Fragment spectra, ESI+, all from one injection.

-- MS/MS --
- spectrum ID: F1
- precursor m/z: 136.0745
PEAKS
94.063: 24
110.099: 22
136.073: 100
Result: Tentative composition C6H11NNaO+. This ion alone may not settle the call. RT 3.6 min.
Peak assignments: m/z 136.073 C6H11NNaO+ (precursor); m/z 94.063 C4H9NNa+ loss of C2H2O

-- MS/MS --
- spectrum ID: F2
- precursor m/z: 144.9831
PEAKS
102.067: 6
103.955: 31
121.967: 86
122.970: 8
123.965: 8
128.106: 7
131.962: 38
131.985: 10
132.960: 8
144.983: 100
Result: Reads as inorganic or metal-containing ion. RT 3.6 min.

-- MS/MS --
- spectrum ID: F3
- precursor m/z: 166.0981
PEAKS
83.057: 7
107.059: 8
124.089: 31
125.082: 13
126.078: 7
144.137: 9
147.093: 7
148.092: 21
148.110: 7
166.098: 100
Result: The ion is C8H12N3O+. This scan alone may not settle the call. RT 3.6 min.

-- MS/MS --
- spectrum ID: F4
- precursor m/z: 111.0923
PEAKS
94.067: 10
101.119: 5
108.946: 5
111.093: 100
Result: Tentative composition C6H11N2+. This scan alone may not settle the call. RT 3.6 min.

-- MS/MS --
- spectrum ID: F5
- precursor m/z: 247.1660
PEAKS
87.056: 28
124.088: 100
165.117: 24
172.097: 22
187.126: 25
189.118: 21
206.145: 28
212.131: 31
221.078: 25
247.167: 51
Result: Tentative composition C12H19N6+. The call may need more than this one scan. Much of the strong signal is not assigned to this ion. RT 3.6 min.

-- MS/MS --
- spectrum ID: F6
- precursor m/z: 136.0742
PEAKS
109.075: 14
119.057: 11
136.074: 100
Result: Tentative composition C6H11NNaO+. This ion alone may not settle the call. RT 3.7 min.

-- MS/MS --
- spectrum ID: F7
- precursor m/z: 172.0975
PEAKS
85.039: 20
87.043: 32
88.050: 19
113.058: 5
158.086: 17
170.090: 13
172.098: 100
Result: Tentative composition C8H14NO3+. This scan alone may not settle the call. RT 3.7 min.

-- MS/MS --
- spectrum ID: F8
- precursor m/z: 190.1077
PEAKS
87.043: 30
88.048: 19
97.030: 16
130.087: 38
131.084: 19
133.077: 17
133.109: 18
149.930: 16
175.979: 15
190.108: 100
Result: Tentative composition C8H16NO4+. RT 3.9 min.

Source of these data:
Species: Homo sapiens
Instrument: maXis (Bruker Daltonics maXis series)
Preparation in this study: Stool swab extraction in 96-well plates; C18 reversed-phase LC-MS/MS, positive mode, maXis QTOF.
Sample: material: human stool
Title: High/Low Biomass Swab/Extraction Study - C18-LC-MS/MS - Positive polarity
Keywords: HighBiomass, LowBiomass
